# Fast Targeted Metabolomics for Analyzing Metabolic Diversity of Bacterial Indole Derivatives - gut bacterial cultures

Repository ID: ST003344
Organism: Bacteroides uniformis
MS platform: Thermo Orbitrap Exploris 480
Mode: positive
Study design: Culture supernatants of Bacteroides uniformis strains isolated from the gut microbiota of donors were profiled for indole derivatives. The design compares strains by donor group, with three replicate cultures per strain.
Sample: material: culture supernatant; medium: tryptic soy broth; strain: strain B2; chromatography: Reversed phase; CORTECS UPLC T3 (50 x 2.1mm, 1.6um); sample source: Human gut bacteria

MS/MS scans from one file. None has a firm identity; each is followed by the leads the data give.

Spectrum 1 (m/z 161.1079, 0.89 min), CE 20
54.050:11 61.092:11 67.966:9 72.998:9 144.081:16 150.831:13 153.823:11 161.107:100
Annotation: Ion formula probably C10H13N2+. A better scan would help confirm this.

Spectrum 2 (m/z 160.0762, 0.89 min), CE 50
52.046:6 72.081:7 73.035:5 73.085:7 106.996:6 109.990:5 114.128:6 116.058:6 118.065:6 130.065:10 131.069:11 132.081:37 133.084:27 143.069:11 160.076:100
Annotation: The ion is C10H10NO+. A better scan would help confirm this.

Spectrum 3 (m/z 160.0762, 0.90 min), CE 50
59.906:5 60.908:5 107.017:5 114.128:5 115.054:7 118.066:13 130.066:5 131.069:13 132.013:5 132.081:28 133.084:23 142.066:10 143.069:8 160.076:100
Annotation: Tentatively Indole-3-acetaldehyde, O=CCc1c[nH]c2ccccc12 (C10H9NO, [M+H]+).

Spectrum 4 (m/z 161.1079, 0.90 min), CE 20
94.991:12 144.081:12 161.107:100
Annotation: Ion formula probably C10H13N2+. A better scan would help confirm this.

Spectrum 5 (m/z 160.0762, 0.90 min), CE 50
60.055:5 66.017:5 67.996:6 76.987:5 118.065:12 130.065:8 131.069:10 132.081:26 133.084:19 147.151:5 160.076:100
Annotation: The ion is C10H10NO+. A better scan would help confirm this.

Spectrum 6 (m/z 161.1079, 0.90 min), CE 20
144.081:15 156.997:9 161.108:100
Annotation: Ion formula probably C10H13N2+. A better scan would help confirm this.
Candidates for C10H12N2 [M+H]+, with the chance of each: Tryptamine, NCCc1c[nH]c2ccccc12: 0.43; none of these: 0.57
Peaks: 144.081: C10H10N+; 161.108: C10H13N2+ precursor

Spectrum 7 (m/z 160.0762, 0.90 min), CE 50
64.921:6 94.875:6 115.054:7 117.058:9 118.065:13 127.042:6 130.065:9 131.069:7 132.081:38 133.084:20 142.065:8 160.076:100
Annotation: Tentatively Indole-3-acetaldehyde, O=CCc1c[nH]c2ccccc12 (C10H9NO, [M+H]+).
Candidates for C10H9NO [M+H]+, with the chance of each: Indole-3-acetaldehyde, O=CCc1c[nH]c2ccccc12: 0.55; none of these: 0.45
Peaks: 115.054: C9H7+; 117.058: C8H7N+•; 118.065: C8H8N+; 127.042: C9H5N+•; 130.065: C9H8N+; 132.081: C9H10N+; 142.065: C10H8N+; 160.076: C10H10NO+ precursor

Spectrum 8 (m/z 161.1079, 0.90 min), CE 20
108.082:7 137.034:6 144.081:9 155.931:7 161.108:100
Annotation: Ion formula probably C10H13N2+. A better scan would help confirm this.
Candidates for C10H12N2 [M+H]+, with the chance of each: Tryptamine, NCCc1c[nH]c2ccccc12: 0.43; none of these: 0.57
Peaks: 108.082: C7H10N+; 144.081: C10H10N+; 161.108: C10H13N2+ precursor

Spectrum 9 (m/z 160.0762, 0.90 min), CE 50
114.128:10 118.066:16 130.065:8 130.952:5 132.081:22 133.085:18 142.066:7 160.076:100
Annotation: Tentatively Indole-3-acetaldehyde, O=CCc1c[nH]c2ccccc12 (C10H9NO, [M+H]+).
Candidates for C10H9NO [M+H]+, with the chance of each: Indole-3-acetaldehyde, O=CCc1c[nH]c2ccccc12: 0.54; none of these: 0.46
Peaks: 118.066: C8H8N+; 130.065: C9H8N+; 132.081: C9H10N+; 142.066: C10H8N+; 160.076: C10H10NO+ precursor

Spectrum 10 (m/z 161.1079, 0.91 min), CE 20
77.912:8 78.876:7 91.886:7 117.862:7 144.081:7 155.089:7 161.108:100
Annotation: Ion formula probably C10H13N2+. A better scan would help confirm this.

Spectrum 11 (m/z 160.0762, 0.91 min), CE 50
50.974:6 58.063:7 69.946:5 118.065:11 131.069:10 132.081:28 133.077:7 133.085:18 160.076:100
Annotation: Ion C10H10NO+, likely [M+H]+ of C10H9NO; structure open.

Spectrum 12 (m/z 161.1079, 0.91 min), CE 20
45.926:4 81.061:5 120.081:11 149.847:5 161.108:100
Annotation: Ion formula probably C10H13N2+. A better scan would help confirm this.

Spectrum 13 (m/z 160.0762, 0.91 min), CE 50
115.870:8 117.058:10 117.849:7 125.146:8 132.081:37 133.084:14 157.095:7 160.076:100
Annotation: Tentatively Indole-3-acetaldehyde, O=CCc1c[nH]c2ccccc12 (C10H9NO, [M+H]+). A better scan would help confirm this.
Candidates for C10H9NO [M+H]+, with the chance of each: Indole-3-acetaldehyde, O=CCc1c[nH]c2ccccc12: 0.56; none of these: 0.44
Peaks: 117.058: C8H7N+•; 132.081: C9H10N+; 160.076: C10H10NO+ precursor

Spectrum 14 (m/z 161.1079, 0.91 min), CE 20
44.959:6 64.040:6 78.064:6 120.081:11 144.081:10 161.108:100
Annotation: Ion formula probably C10H13N2+. A better scan would help confirm this.
Peaks: 120.081: C8H10N+; 144.081: C10H10N+; 161.108: C10H13N2+ precursor

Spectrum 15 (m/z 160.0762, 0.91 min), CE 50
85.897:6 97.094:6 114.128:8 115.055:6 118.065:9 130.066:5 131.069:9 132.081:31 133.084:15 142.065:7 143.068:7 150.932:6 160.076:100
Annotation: Tentatively Indole-3-acetaldehyde, O=CCc1c[nH]c2ccccc12 (C10H9NO, [M+H]+).
Candidates for C10H9NO [M+H]+, with the chance of each: Indole-3-acetaldehyde, O=CCc1c[nH]c2ccccc12: 0.55; none of these: 0.45
Peaks: 115.055: C9H7+; 118.065: C8H8N+; 130.066: C9H8N+; 132.081: C9H10N+; 142.065: C10H8N+; 160.076: C10H10NO+ precursor

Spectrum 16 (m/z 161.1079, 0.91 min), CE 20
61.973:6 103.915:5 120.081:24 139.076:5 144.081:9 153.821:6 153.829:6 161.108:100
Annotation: Ion formula probably C10H13N2+. A better scan would help confirm this.
Peaks: 120.081: C8H10N+; 144.081: C10H10N+; 161.108: C10H13N2+ precursor

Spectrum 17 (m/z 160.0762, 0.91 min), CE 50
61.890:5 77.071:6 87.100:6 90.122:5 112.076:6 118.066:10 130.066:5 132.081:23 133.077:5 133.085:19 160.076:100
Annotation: Tentatively Indole-3-acetaldehyde, O=CCc1c[nH]c2ccccc12 (C10H9NO, [M+H]+).

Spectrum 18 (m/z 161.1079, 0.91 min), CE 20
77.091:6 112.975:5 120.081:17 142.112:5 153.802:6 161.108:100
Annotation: Ion formula probably C10H13N2+. A better scan would help confirm this.

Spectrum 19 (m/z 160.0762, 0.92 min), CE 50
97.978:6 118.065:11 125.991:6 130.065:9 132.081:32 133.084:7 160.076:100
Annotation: Tentatively Indole-3-acetaldehyde, O=CCc1c[nH]c2ccccc12 (C10H9NO, [M+H]+).
Candidates for C10H9NO [M+H]+, with the chance of each: Indole-3-acetaldehyde, O=CCc1c[nH]c2ccccc12: 0.59; none of these: 0.41
Peaks: 118.065: C8H8N+; 130.065: C9H8N+; 132.081: C9H10N+; 160.076: C10H10NO+ precursor

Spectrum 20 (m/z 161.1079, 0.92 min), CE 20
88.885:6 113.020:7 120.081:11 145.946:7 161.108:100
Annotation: Ion formula probably C10H13N2+. A better scan would help confirm this.

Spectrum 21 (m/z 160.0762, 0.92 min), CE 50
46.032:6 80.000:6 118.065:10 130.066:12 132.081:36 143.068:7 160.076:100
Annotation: Ion C10H10NO+, likely [M+H]+ of C10H9NO; structure open.
Candidates for C10H9NO [M+H]+, with the chance of each: Indole-3-acetaldehyde, O=CCc1c[nH]c2ccccc12: 0.33; none of these: 0.67
Peaks: 118.065: C8H8N+; 130.066: C9H8N+; 132.081: C9H10N+; 160.076: C10H10NO+ precursor

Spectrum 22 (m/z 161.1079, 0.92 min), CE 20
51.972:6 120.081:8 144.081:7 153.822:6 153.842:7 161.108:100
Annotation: Ion formula probably C10H13N2+. A better scan would help confirm this.
